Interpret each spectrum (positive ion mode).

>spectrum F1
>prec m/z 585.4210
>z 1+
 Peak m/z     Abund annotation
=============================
  81.0704         3
  83.0860         5  C6H11+
  85.1017        19  C6H13+
  87.0445         8 C4H7O2+
  89.0602       100 C4H9O2+
  90.0634         5
  97.1016        13  C7H13+
 107.0858         5  C8H11+
 109.1014        10  C8H13+
 117.0912         7 C6H13O2+
 125.0961        20
 127.1481         4
 133.0859        46 C6H13O3+
 134.0892         3
 153.0908         4
 171.1014         5 C9H15O3+
 171.1741         3
 177.1120        12 C8H17O4+
 189.1119        20 C9H17O4+
 199.1690        27 C12H23O2+
 215.2002         4 C13H27O2+
 227.1274        28 C12H19O4+
 381.2263         5
 397.2213         9
 399.2374        17
 415.2311         6
 551.3198         4
 569.3302         9
Interpretation: Ion C29H61O11+, likely [M+H]+ of C29H60O11; structure open. Retention 5.1 min.
Chance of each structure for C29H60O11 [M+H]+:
CCCCCCCCCOCCOCCOCCOCCOCCOCCOCCOCCOCCOCCO 34%
something else 66%

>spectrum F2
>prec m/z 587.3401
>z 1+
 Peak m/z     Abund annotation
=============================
  81.0704        12   C6H9+
  83.0860        16  C6H11+
  85.1017         8  C6H13+
  87.0445        11 C4H7O2+
  89.0602        43 C4H9O2+
  93.0703         8   C7H9+
  97.1015        50  C7H13+
 107.0858        18  C8H11+
 109.1014        37  C8H13+
 125.0961        78
 133.0858        21 C6H13O3+
 135.0804         9 C9H11O+
 153.0909        12 C9H13O2+
 171.1014        16 C9H15O3+
 173.1171        11 C9H17O3+
 189.1119        75 C9H17O4+
 199.1690        65 C12H23O2+
 200.1724        15
 227.1274       100 C12H19O4+
 228.1309        15
 245.1376         9 C12H21O5+
 381.2265        13 C21H33O6+
 397.2215        24 C21H33O7+
 399.2372        45 C21H35O7+
 400.2406        12
 415.2320        21 C21H35O8+
 551.3198        11 C30H47O9+ (2 H2O lost)
 569.3303        21 C30H49O10+ (H2O lost)
Interpretation: Best ion formula, uncertain: C30H51O11+. Retention 5.1 min.

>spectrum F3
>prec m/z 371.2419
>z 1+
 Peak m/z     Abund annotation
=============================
  79.0548         6   C6H7+
  81.0704        11   C6H9+
  83.0497         3
  83.0860        22  C6H11+
  85.0652         3
  89.0602         5 C4H9O2+
  91.0545         3
  93.0703        10   C7H9+
  95.0858         6  C7H11+
  97.1015        62  C7H13+
  98.1048         6
 107.0858        18  C8H11+
 109.1014        22  C8H13+
 111.0805         6 C7H11O+
 125.0961        84
 126.0994         8
 127.1117        47 C8H15O+
 128.1150         5
 135.0804         8 C9H11O+
 143.1066         6 C8H15O2+
 153.0907         6 C9H13O2+
 171.1013        11 C9H15O3+
 189.1119        60 C9H17O4+
 190.1152         7
 227.1275        20 C12H19O4+
 228.1314         3
 268.2630        11
 371.2415       100 precursor
Interpretation: Ion C20H35O6+, likely [M+H]+ of C20H34O6; structure open. Retention 5.1 min.

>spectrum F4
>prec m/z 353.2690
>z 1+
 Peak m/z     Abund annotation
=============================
  79.0548        27   C6H7+
  81.0704        82   C6H9+
  83.0860        19  C6H11+
  89.0602        17
  91.0546        15   C7H7+
  93.0703        51   C7H9+
  95.0859        87  C7H11+
 105.0701        17   C8H9+
 107.0858        47  C8H11+
 109.1014        49  C8H13+
 119.0856        22  C9H11+
 121.1013        54  C9H13+
 123.1169        25  C9H15+
 131.0855        25 C10H11+
 133.1011        22 C10H13+
 135.1168        44 C10H15+
 137.1323        15 C10H17+
 145.1010        24 C11H13+
 147.1167        19 C11H15+
 149.1324        39 C11H17+
 159.1166        18 C12H15+
 161.1323        20 C12H17+
 163.1480        30 C12H19+
 173.1322        25 C13H17+
 187.1480        15 C14H19+
 243.2104        40 C18H27+
 261.2209       100 C18H29O+ (C3H8O3 lost)
 262.2244        27
Interpretation: Tentatively the lipid MG 18:3 (C21H36O4, [M+H]+). Retention 5.1 min.

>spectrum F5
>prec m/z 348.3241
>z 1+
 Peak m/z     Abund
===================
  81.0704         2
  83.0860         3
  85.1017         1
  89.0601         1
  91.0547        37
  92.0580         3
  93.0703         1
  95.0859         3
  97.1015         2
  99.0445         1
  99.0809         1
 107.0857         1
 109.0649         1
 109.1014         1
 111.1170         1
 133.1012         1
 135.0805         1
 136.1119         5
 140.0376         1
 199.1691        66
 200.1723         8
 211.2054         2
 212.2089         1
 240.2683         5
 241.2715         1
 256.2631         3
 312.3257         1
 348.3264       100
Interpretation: Best ion formula, uncertain: C23H42NO+. Retention 5.1 min.

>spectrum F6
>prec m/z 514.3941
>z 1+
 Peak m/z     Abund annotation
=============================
  83.0861         2
  85.1017        19  C6H13+
  86.1052         1
  87.0445         4 C4H7O2+
  89.0602       100 C4H9O2+
  90.0635         5
 107.0706         1
 117.0912         6 C6H13O2+
 127.1482         4  C9H19+
 131.0703         1
 133.0859        54 C6H13O3+
 134.0892         4
 171.1743         4
 177.1120        18 C8H17O4+
 178.1156         2
 215.2003        10 C13H27O2+
 216.2038         2
 221.1381         3
 259.2266         6 C15H31O3+
 260.2294         1
 283.1742         2
 327.2009         2
 371.2275         6 C16H35O9+
 372.2321         1
 447.3463         1
 497.3681        11 C25H53O9+ (NH3 lost)
 498.3716         4
 514.3954         2 precursor
Interpretation: Tentatively CCCCCCCCCOCCOCCOCCOCCOCCOCCOCCOCCO (C25H52O9, [M+NH4]+). Likely class: Organooxygen compounds. Retention 5.1 min.
Chance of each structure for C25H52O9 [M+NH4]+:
CCCCCCCCCOCCOCCOCCOCCOCCOCCOCCOCCO 65%
something else 35%

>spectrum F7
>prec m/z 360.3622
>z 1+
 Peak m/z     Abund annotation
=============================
  81.0704         2   C6H9+
  83.0861         1
  85.0652         2
  85.1018         1
  87.0446         1
  89.0601         2
  91.0547        46   C7H7+
  92.0579         4
  93.0703         2   C7H9+
  95.0860         3  C7H11+
 106.0501         3
 107.0858         3  C8H11+
 109.0649         1
 109.1014         2  C8H13+
 111.0806         1
 119.0855         1
 121.1012         3  C9H13+
 123.0806         1
 125.0960         3
 133.0860         1
 133.1011         2
 135.1169         1
 147.1166         1
 149.0596         5
 149.1326         2 C11H17+
 268.2994        28 C18H38N+ (C7H8 lost)
 269.3026         6
 360.3621       100 precursor
Interpretation: Tentatively Cetalkonium, CCCCCCCCCCCCCCCC[N+](C)(C)Cc1ccccc1 or a related isomer (C25H46N, [M]+). Likely class: Benzene and substituted derivatives. Retention 5.1 min.
Chance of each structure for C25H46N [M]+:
Cetalkonium, CCCCCCCCCCCCCCCC[N+](C)(C)Cc1ccccc1 61%
benzyl-ethyl-methyl-pentadecylazanium, CCCCCCCCCCCCCCC[N+](C)(CC)Cc1ccccc1 9%
something else 30%

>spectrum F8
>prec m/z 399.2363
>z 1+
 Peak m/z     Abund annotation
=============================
  79.0548        11   C6H7+
  81.0704        28   C6H9+
  83.0860        31  C6H11+
  85.0653         8  C5H9O+
  89.0602        11 C4H9O2+
  91.0547         8   C7H7+
  93.0703        15   C7H9+
  95.0860        21  C7H11+
  97.1016        66  C7H13+
 107.0858        25  C8H11+
 109.0653         8  C7H9O+
 109.1014       100  C8H13+
 110.1047        11
 111.0806        13 C7H11O+
 119.0858        16  C9H11+
 121.1013        10  C9H13+
 125.0962        82
 126.0994         8
 135.0807        10 C9H11O+
 137.0957         8 C9H13O+
 155.1065        12 C9H15O2+
 171.1018        14 C9H15O3+
 173.1173        25 C9H17O3+
 189.1119        62 C9H17O4+
 227.1274        50 C12H19O4+
 228.1307         9
 343.2460        14
 399.2362        69 precursor
Interpretation: Ion C21H35O7+, likely [M+H]+ of C21H34O7; structure open. Retention 5.1 min.

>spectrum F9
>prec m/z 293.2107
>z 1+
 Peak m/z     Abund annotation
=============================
  81.0704        15   C6H9+
  85.1016         8  C6H13+
  89.0601        29
  93.0703        14   C7H9+
  95.0495        21  C6H7O+
  95.0859        17  C7H11+
  99.0808        13 C6H11O+
 105.0701         8   C8H9+
 107.0857        13  C8H11+
 109.0650         7  C7H9O+
 109.1014        11  C8H13+
 119.0856         8  C9H11+
 121.1012        10  C9H13+
 123.0805         8
 125.0961         8
 133.0874        10
 133.1027        10
 135.1167         8 C10H15+
 137.0959         9 C9H13O+
 149.0595        11 C9H9O2+
 149.0959         9 C10H13O+
 151.0984        22
 151.1134        37
 163.1117         8 C11H15O+
 275.2047        11
 277.2195        15
 277.2415         8
 293.2105       100 precursor
Interpretation: Best ion formula, uncertain: C18H29O3+. Retention 5.1 min.

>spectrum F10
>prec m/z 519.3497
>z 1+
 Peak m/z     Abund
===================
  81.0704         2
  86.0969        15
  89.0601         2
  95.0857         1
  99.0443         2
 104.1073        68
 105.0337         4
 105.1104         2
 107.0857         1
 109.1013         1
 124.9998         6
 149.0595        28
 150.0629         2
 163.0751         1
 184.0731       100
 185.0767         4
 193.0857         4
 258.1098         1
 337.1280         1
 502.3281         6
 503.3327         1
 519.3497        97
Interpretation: By mass alone: 104.1073 C5H14NO+, 86.0969 C5H12N+. No formula scored well. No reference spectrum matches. Retention 5.1 min.

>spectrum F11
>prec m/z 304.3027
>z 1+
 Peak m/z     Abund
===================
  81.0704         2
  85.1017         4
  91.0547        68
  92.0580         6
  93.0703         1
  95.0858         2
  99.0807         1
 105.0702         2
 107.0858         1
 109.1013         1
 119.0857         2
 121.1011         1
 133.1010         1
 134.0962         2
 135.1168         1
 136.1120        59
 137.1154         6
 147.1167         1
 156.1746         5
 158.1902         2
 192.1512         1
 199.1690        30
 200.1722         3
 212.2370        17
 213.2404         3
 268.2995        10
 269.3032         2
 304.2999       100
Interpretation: By mass alone: 91.0547 C7H7+, 85.1017 C6H13+. No formula scored well. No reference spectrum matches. Retention 5.1 min.

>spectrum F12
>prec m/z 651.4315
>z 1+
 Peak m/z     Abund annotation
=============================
  81.0704         5   C6H9+
  83.0860         3  C6H11+
  89.0602         6 C4H9O2+
  93.0702         4   C7H9+
  95.0496         3  C6H7O+
  95.0859         6  C7H11+
  97.1016         4  C7H13+
 105.0702         3   C8H9+
 107.0858         7  C8H11+
 109.0651         3  C7H9O+
 109.1013         5  C8H13+
 111.0809         3 C7H11O+
 119.0856         3  C9H11+
 121.1014         4  C9H13+
 123.0805         4
 125.0962         7
 133.0859         3 C6H13O3+
 133.1010         4 C10H13+
 145.1012         3 C11H13+
 149.0961         4 C10H13O+
 151.1117         3 C10H15O+
 163.1114         3 C11H15O+
 184.0732         6 C9H12O4+•
 189.1143         3
 227.1307         6
 337.1041        28
 338.1072         7
 651.4293       100 precursor
Interpretation: Best ion formula, uncertain: C31H64NaO12+. Another ion of the same compound would help confirm this. Retention 5.1 min.

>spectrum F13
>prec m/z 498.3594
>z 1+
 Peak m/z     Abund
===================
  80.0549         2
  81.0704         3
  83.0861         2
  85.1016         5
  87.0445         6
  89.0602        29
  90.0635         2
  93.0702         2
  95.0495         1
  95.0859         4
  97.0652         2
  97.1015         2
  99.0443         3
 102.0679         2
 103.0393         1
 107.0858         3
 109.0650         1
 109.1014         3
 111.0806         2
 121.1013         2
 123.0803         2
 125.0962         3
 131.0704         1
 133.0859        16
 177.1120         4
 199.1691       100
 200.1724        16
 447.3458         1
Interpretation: By mass alone: 133.0859 C6H13O3+, 89.0602 C4H9O2+, 87.0445 C4H7O2+, 85.1016 C6H13+. No formula scored well. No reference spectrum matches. Retention 5.1 min.

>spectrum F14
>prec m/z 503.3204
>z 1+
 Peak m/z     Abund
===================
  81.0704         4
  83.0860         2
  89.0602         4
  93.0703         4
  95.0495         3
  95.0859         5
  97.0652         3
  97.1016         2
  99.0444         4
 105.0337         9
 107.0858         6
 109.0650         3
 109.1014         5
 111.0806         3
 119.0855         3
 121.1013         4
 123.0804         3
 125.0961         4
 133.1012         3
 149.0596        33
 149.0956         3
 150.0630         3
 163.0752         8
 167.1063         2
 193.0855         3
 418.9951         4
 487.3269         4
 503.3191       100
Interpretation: By mass alone: 133.1012 C10H13+, 121.1013 C9H13+, 119.0855 C9H11+, 111.0806 C7H11O+, 109.1014 C8H13+, 109.0650 C7H9O+, 107.0858 C8H11+, 99.0444 C5H7O2+, 97.1016 C7H13+, 97.0652 C6H9O+, 95.0859 C7H11+, 95.0495 C6H7O+, 93.0703 C7H9+, 89.0602 C4H9O2+, 83.0860 C6H11+, 81.0704 C6H9+. No formula scored well. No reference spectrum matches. Retention 5.1 min.

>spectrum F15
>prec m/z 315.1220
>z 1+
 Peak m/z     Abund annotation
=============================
  95.0494         1
 105.0337        19  C7H5O+
 106.0371         2
 149.0595       100 C9H9O2+
 150.0628        12
 158.1900         1
 186.2214         1
 187.1115         4
Interpretation: Likely Diethylene glycol dibenzoate, O=C(OCCOCCOC(=O)c1ccccc1)c1ccccc1 or a close isomer (C18H18O5, [M+H]+). Retention 5.1 min.
Chance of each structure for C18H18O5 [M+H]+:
Diethylene glycol dibenzoate, O=C(OCCOCCOC(=O)c1ccccc1)c1ccccc1 42%
something else 58%

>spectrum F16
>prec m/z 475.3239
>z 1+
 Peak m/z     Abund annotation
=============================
  80.0550         9
  81.0705         4   C6H9+
  83.0861         3  C6H11+
  85.1017        10  C6H13+
  87.0445         8 C4H7O2+
  89.0602        61 C4H9O2+
  90.0635         3
  93.0703         3   C7H9+
  95.0860         4  C7H11+
  97.0652         3  C6H9O+
  97.1016         2
 102.0679         8
 107.0858         4  C8H11+
 109.0650         2
 109.1014         3  C8H13+
 117.0912         3 C6H13O2+
 119.0857         2
 121.1012         3  C9H13+
 124.0807         4
 125.0962         3
 133.0860        30 C6H13O3+
 146.0937         2
 147.1165         2
 155.0971         2
 177.1121         9 C8H17O4+
 434.3474         3
 447.3469         2
 475.3240       100 precursor
Interpretation: Ion C23H48NaO8+, likely [M+Na]+ of C23H48O8; structure open. Likely class: Organooxygen compounds. Another ion of the same compound would help confirm this. Retention 5.1 min.

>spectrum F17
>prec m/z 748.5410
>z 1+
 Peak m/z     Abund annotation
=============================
  83.0861         3
  85.1017        21  C6H13+
  86.1050         1
  87.0445        13 C4H7O2+
  89.0602       100 C4H9O2+
  90.0635         4
  97.1017         1
  99.1172         2
 107.0705         1
 117.0912        11 C6H13O2+
 131.0703         3
 133.0859        53 C6H13O3+
 134.0893         4
 141.1636         4
 161.1170         3
 175.0964         3
 177.1120        18 C8H17O4+
 178.1156         2
 185.1899         4
 221.1381         4
 229.2160         7 C14H29O2+
 265.1639         1
 273.2421         5 C16H33O3+
 731.5164         3
 732.5173         1
 748.5415         3 precursor
Interpretation: Tentatively CCCCCCCCCCOCCOCCOCCOCCOCCOCCOCCOCCOCCOCCOCCOCCOCCO or a related isomer (C36H74O14, [M+NH4]+). Likely class: Organooxygen compounds. Retention 5.2 min.
Chance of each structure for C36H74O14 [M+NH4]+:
CCCCCCCCCCOCCOCCOCCOCCOCCOCCOCCOCCOCCOCCOCCOCCOCCO 58%
something else 42%

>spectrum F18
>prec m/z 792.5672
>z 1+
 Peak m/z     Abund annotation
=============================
  83.0861         3
  85.1017        21  C6H13+
  86.1050         1
  87.0446        13 C4H7O2+
  89.0602       100 C4H9O2+
  90.0635         4
  97.1016         1
  99.1171         2
 107.0705         2
 117.0912        10 C6H13O2+
 131.0704         4
 133.0859        51 C6H13O3+
 134.0892         3
 135.1016         1
 141.1637         4
 161.1172         3
 175.0964         3
 177.1120        17 C8H17O4+
 178.1152         1
 185.1899         4
 221.1379         3
 227.1278         1
 229.2161         7 C14H29O2+
 230.2191         1
 273.2418         4 C16H33O3+
 447.3477         1
 775.5433         2
 792.5690         3 precursor
Interpretation: Tentatively CCCCCCCCCCOCCOCCOCCOCCOCCOCCOCCOCCOCCOCCOCCOCCOCCOCCO or a related isomer (C38H78O15, [M+NH4]+). Retention 5.2 min.
Chance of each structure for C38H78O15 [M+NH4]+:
CCCCCCCCCCOCCOCCOCCOCCOCCOCCOCCOCCOCCOCCOCCOCCOCCOCCO 69%
something else 31%

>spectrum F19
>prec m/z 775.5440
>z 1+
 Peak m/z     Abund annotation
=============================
  81.0705         2
  83.0861         4
  85.1017        22  C6H13+
  87.0445        15 C4H7O2+
  89.0602       100 C4H9O2+
  90.0634         4
  93.0704         2
  95.0859         2
  97.1016         4
  99.1172         2
 107.0705         2
 107.0858         2
 109.1015         2
 117.0912        11 C6H13O2+
 125.0961         5
 131.0702         4
 133.0859        47 C6H13O3+
 134.0892         3
 141.1636         3
 175.0970         3
 177.1120        13 C8H17O4+
 185.1898         3
 189.1120         3
 213.1846         7 C13H25O2+
 227.1273         6 C12H19O4+
 229.2160         4
 273.2423         2
 447.3458         3
Interpretation: Ion C38H79O15+, likely [M+H]+ of C38H78O15; structure open. Likely class: Organooxygen compounds. Retention 5.2 min.
Chance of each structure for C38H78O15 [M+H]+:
CCCCCCCCCCOCCOCCOCCOCCOCCOCCOCCOCCOCCOCCOCCOCCOCCOCCO 37%
something else 63%

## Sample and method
Listed for the study as a whole: Homo sapiens, environmental samples
MS platform: Orbitrap (Q-Exactive)
Study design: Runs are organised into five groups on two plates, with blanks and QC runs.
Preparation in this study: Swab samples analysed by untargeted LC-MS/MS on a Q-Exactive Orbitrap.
Material: swab
MassIVE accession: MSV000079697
